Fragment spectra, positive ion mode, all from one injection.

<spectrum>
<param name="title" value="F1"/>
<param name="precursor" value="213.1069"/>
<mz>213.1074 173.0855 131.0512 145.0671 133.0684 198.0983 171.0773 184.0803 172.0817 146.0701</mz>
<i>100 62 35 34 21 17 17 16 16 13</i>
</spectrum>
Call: Tentative formulas, best first: C10H17N2OS+ (39% of fragment height). RT = 13.1 min

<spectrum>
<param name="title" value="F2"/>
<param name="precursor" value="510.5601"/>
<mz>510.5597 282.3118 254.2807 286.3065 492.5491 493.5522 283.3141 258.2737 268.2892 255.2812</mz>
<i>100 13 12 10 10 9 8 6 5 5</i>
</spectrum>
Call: Tentative composition C34H72NO+. RT = 10.1 min

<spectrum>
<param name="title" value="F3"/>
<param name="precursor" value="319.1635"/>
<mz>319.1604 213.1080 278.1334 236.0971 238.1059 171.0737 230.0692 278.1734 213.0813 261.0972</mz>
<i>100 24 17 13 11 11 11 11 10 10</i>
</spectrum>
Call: No annotation. RT = 12.2 min

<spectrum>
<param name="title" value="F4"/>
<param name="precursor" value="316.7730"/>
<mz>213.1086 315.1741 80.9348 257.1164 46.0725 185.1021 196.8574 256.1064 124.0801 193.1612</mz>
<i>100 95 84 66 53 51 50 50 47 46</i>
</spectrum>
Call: Not annotated. RT = 11.6 min

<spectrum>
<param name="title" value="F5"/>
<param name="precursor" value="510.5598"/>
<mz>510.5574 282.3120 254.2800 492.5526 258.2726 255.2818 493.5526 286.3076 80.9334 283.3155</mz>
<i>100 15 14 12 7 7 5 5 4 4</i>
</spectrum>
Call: Tentative composition C34H72NO+. RT = 10.6 min

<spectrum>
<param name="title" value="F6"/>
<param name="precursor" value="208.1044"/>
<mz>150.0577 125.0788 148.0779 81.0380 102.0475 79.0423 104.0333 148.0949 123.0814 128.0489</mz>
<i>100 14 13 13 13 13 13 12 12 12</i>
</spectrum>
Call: Not annotated. RT = 12.0 min

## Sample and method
Mass spectrometer: maXis
Study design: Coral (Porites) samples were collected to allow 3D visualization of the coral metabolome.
Run type: blank
Dataset: 3D Coral Metabolomics
Tags: coral
MassIVE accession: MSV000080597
